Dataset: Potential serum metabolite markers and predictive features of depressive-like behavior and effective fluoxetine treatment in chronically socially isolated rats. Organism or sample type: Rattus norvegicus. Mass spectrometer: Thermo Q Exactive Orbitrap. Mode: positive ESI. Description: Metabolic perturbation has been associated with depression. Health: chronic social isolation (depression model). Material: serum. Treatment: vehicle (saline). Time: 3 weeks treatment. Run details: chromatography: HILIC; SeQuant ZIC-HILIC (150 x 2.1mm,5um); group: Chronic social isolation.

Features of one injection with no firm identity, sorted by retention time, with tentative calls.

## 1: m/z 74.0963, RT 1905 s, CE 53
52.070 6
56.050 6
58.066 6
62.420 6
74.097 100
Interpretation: C4H12N+; most likely C4H11N as [M+H]+. No structure assigned.

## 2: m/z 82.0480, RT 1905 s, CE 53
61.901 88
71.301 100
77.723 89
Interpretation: The ion is C4H5N2+. The selected precursor is its M+1 isotope peak.

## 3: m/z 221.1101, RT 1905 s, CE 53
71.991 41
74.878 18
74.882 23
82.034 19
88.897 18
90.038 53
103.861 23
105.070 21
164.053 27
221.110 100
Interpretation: Likely Xylazine, Cc1cccc(C)c1NC1=NCCCS1 or a close isomer (C12H16N2S, [M+H]+). Likely class: Benzene and substituted derivatives.
Ranked candidates for C12H16N2S [M+H]+: Xylazine, Cc1cccc(C)c1NC1=NCCCS1: 0.44; something else: 0.56
Fragment ions: 221.110 = precursor; 164.053 = C9H10NS+ loss of C3H7N; 105.070 = C8H9+; 90.038 = C3H8NS+; 71.991 = C2H2NS+

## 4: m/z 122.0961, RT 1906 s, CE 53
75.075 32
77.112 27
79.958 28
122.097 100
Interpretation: Best ion formula, uncertain: C8H12N+.

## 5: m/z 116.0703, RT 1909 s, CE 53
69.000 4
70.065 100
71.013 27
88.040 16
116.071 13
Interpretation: [M+H]+ of C5H9NO2; best candidate, uncertain: Proline, O=C(O)C1CCCN1. Likely class: Carboxylic acids and derivatives.
Ranked candidates for C5H9NO2 [M+H]+: Proline, O=C(O)C1CCCN1: 0.59; something else: 0.41
Fragment ions: 116.071 = precursor; 88.040 = C3H6NO2+ loss of C2H4; 71.013 = C3H3O2+ loss of C2H7N; 70.065 = C4H8N+ loss of CH2O2

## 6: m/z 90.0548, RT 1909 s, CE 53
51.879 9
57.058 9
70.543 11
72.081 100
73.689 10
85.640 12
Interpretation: The ion is C3H8NO2+. Much of the strong signal is not assigned to this ion.

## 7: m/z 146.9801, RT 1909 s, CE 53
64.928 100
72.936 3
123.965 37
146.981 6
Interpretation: Reads as inorganic or metal-containing ion. This scan alone may not settle the call.

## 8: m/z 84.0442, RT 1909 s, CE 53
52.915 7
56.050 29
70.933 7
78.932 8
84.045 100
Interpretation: C4H6NO+; most likely C4H5NO as [M+H]+. No structure assigned. The spectrum may be mixed.
Fragment ions: 84.045 = precursor; 56.050 = C3H6N+ loss of CO

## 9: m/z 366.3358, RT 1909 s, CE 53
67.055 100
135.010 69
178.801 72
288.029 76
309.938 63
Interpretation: Best ion formula, uncertain: C23H44NO2+. Much of the strong signal is not assigned to this ion.

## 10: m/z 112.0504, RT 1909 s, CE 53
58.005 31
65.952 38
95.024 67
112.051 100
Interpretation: C4H6N3O+; most likely C4H5N3O as [M+H]+. No structure assigned.
Ranked candidates for C4H5N3O [M+H]+: Cytosine, N=c1ccnc(O)[nH]1: 0.27; something else: 0.73
Fragment ions: 112.051 = precursor; 95.024 = C4H3N2O+ loss of NH3

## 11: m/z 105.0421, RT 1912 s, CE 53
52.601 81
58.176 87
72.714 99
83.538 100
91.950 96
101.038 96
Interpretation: The ion is C4H6N2Na+. This ion alone may not settle the call. Much of the strong signal is not assigned to this ion.

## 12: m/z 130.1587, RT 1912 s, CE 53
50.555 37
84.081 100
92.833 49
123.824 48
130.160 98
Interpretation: Best ion formula, uncertain: C8H20N+. This scan alone may not settle the call. Much of the strong signal is not assigned to this ion. The spectrum may be mixed.

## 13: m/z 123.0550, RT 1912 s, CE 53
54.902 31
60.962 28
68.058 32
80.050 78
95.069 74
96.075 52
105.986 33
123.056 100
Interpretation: The ion is C6H7N2O+. This scan alone may not settle the call. The spectrum may be mixed.

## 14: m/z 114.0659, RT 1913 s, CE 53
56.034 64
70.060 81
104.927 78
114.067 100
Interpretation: Best ion formula, uncertain: C4H8N3O+. This scan alone may not settle the call.

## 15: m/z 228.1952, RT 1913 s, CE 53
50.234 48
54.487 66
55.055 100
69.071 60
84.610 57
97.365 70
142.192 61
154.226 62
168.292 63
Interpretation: The ion is C13H26NO2+. This scan alone may not settle the call. Much of the strong signal is not assigned to this ion.

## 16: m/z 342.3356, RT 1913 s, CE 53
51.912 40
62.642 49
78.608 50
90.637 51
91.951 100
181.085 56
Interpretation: The ion is C21H44NO2+. This scan alone may not settle the call. Much of the strong signal is not assigned to this ion.

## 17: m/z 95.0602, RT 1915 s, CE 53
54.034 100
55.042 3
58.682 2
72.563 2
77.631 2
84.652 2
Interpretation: The ion is C5H7N2+.
Fragment ions: 54.034 = C3H4N+ loss of C2H3N

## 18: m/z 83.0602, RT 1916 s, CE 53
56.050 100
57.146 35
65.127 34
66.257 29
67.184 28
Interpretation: The ion is C4H7N2+. This scan alone may not settle the call. Much of the strong signal is not assigned to this ion.

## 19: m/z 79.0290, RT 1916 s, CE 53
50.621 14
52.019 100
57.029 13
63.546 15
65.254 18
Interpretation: C4H3N2+; most likely C4H2N2 as [M+H]+. No structure assigned. This scan alone may not settle the call.
Fragment ions: 52.019 = C3H2N+ loss of HCN

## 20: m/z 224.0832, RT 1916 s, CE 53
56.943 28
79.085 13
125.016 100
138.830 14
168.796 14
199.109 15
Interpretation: Best ion formula, uncertain: C12H15ClNO+.
Fragment ions: 125.016 = C7H6Cl+ loss of C5H9NO

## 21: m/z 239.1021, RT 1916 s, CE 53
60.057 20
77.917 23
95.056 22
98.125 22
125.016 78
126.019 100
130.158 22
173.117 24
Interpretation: The ion is C13H17ClNO+. The selected precursor is its M+1 isotope peak.

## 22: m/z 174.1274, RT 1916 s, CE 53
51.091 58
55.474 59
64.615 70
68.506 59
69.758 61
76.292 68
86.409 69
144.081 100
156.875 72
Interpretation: The ion is C12H16N+. This scan alone may not settle the call. Much of the strong signal is not assigned to this ion.

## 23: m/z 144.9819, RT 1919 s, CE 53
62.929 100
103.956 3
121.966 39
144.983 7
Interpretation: Reads as inorganic or metal-containing ion.

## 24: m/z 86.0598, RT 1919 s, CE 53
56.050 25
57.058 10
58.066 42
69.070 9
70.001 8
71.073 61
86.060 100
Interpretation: C4H8NO+; most likely C4H7NO as [M+H]+. No structure assigned. The spectrum may be mixed.

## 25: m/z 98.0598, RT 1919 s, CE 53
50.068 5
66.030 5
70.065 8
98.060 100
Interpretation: Best ion formula, uncertain: C5H8NO+.

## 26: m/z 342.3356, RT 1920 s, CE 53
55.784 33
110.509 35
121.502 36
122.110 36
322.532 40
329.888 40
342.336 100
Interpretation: The ion is C21H44NO2+. This scan alone may not settle the call. Much of the strong signal is not assigned to this ion.

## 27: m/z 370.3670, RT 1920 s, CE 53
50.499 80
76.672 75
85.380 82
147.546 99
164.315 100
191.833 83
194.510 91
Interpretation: Best ion formula, uncertain: C23H48NO2+. This scan alone may not settle the call. Much of the strong signal is not assigned to this ion.

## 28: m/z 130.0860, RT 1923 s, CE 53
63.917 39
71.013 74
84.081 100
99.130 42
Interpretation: C6H12NO2+; most likely C6H11NO2 as [M+H]+. No structure assigned.
Ranked candidates for C6H11NO2 [M+H]+: cycloleucine, NC1(C(=O)O)CCCC1: 0.15; something else: 0.85
Fragment ions: 84.081 = C5H10N+ loss of CH2O2; 71.013 = C3H3O2+ loss of C3H9N

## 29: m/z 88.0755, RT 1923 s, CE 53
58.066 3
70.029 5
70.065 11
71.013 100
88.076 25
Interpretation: C4H10NO+; most likely C4H9NO as [M+H]+. No structure assigned. Much of the strong signal is not assigned to this ion. The spectrum may be mixed.
